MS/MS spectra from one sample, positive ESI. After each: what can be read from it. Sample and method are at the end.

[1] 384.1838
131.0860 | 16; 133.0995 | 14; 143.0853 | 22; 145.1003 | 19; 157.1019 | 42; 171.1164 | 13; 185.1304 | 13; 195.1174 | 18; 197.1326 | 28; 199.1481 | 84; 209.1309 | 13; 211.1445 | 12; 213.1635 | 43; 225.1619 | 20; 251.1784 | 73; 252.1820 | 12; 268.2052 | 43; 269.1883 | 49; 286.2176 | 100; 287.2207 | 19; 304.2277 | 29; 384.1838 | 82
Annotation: C19H30NO5S+; most likely C19H29NO5S as [M+H]+. No structure assigned. Class: Steroids and steroid derivatives. Retention 2.7 min.
Peak assignments: 384.1838 precursor | 304.2277 C19H30NO2+ (SO3 lost) | 286.2176 C19H28NO+ (H2O4S lost) | 225.1619 C17H21+ | 213.1635 C16H21+ | 209.1309 C16H17+ | 199.1481 C15H19+ | 197.1326 C15H17+ | 195.1174 C15H15+ | 171.1164 C13H15+ | 157.1019 C12H13+ | 145.1003 C11H13+ | 143.0853 C11H11+ | 131.0860 C10H11+

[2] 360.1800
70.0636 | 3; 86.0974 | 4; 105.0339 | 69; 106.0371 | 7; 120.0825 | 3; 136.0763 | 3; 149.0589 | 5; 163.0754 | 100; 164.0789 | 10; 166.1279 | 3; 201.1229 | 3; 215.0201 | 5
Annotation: [M+NH4]+ of C20H22O5; best candidate, uncertain: Di(propylene glycol) dibenzoate, CC(COCC(C)OC(=O)c1ccccc1)OC(=O)c1ccccc1. Class: Benzene and substituted derivatives. Retention 2.7 min.
Chance of each structure for C20H22O5 [M+NH4]+: Di(propylene glycol) dibenzoate, CC(COCC(C)OC(=O)c1ccccc1)OC(=O)c1ccccc1 (0.62) | 2-(2-benzoyloxypropoxy)propyl benzoate, CC(COC(=O)c1ccccc1)OCC(C)OC(=O)c1ccccc1 (0.14) | 2-(1-benzoyloxypropan-2-yloxy)propyl benzoate, CC(COC(=O)c1ccccc1)OC(C)COC(=O)c1ccccc1 (0.06) | 3-(3-benzoyloxypropoxy)propyl benzoate, O=C(OCCCOCCCOC(=O)c1ccccc1)c1ccccc1 (0.04) | not listed (0.14)
Peak assignments: 163.0754 C10H11O2+ | 149.0589 C9H9O2+ | 105.0339 C7H5O+

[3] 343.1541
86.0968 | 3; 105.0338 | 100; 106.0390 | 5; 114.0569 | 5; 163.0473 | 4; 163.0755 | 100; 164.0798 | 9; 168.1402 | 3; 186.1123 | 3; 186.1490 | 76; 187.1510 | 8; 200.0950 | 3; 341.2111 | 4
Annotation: [M+H]+ of C20H22O5; a weak lead is Di(propylene glycol) dibenzoate, CC(COCC(C)OC(=O)c1ccccc1)OC(=O)c1ccccc1 or something close to it. Retention 2.8 min.
Chance of each structure for C20H22O5 [M+H]+: Di(propylene glycol) dibenzoate, CC(COCC(C)OC(=O)c1ccccc1)OC(=O)c1ccccc1 (0.31) | 2-(2-benzoyloxypropoxy)propyl benzoate, CC(COC(=O)c1ccccc1)OCC(C)OC(=O)c1ccccc1 (0.18) | 3-(3-benzoyloxypropoxy)propyl benzoate, O=C(OCCCOCCCOC(=O)c1ccccc1)c1ccccc1 (0.10) | 3-(2-benzoyloxypropoxy)propyl benzoate, CC(COCCCOC(=O)c1ccccc1)OC(=O)c1ccccc1 (0.03) | not listed (0.38)
Peak assignments: 163.0755 C10H11O2+ | 105.0338 C7H5O+

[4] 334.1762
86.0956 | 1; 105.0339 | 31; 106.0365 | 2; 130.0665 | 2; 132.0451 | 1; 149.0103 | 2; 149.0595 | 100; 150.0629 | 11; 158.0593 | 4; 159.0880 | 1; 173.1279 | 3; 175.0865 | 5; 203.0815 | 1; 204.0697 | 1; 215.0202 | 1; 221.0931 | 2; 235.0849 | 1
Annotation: Tentative composition C15H25N3NaO4+. Another ion of the same compound would help confirm this. Retention 3.1 min.
Peak assignments: 105.0339 C7H5O+

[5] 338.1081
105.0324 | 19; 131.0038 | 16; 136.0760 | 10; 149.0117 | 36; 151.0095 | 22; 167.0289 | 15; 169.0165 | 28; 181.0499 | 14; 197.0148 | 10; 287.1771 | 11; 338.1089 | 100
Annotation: Tentative composition C18H18NaO5+. The selected precursor is its M+1 isotope peak. Retention 3.1 min.

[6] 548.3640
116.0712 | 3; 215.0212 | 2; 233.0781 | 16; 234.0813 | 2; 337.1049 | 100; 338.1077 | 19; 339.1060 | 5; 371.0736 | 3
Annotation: Tentative composition C24H54NO12+. A better scan would help confirm this. Some main peaks are unassigned, so the spectrum may be mixed. Retention 3.2 min.

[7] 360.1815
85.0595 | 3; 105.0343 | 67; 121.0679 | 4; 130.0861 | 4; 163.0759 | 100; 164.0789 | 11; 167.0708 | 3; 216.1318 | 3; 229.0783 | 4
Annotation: [M+NH4]+ of C20H22O5; best candidate, uncertain: Di(propylene glycol) dibenzoate, CC(COCC(C)OC(=O)c1ccccc1)OC(=O)c1ccccc1. Class: Benzene and substituted derivatives. Retention 3.2 min.
Chance of each structure for C20H22O5 [M+NH4]+: Di(propylene glycol) dibenzoate, CC(COCC(C)OC(=O)c1ccccc1)OC(=O)c1ccccc1 (0.62) | 2-(2-benzoyloxypropoxy)propyl benzoate, CC(COC(=O)c1ccccc1)OCC(C)OC(=O)c1ccccc1 (0.14) | 2-(1-benzoyloxypropan-2-yloxy)propyl benzoate, CC(COC(=O)c1ccccc1)OC(C)COC(=O)c1ccccc1 (0.06) | 3-(3-benzoyloxypropoxy)propyl benzoate, O=C(OCCCOCCCOC(=O)c1ccccc1)c1ccccc1 (0.04) | not listed (0.14)
Peak assignments: 163.0759 C10H11O2+ | 105.0343 C7H5O+

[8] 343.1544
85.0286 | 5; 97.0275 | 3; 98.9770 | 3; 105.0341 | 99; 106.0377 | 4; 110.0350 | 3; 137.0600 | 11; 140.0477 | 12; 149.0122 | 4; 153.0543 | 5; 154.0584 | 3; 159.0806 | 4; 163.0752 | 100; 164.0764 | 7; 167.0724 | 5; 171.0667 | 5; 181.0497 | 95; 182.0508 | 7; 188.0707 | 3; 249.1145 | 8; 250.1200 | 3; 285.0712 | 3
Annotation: Tentative composition C20H23O5+. Retention 3.3 min.
Chance of each structure for C20H22O5 [M+H]+: Di(propylene glycol) dibenzoate, CC(COCC(C)OC(=O)c1ccccc1)OC(=O)c1ccccc1 (0.13) | 2-(2-benzoyloxypropoxy)propyl benzoate, CC(COC(=O)c1ccccc1)OCC(C)OC(=O)c1ccccc1 (0.07) | not listed (0.80)
Peak assignments: 249.1145 C14H17O4+ (C6H6O lost) | 181.0497 C9H9O4+ | 171.0667 C8H11O4+ | 167.0724 C9H11O3+ | 163.0752 C10H11O2+ | 159.0806 C11H11O+ | 153.0543 C8H9O3+ | 137.0600 C8H9O2+ | 105.0341 C7H5O+ | 85.0286 C4H5O2+

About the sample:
Organism or sample type: Homo sapiens
MS platform: maXis
Preparation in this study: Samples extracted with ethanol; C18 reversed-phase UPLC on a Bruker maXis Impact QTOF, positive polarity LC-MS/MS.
Method: C18 RP-UPLC maXis Impact positive mode
Material: feces
Clinical group: healthy late preterm infant
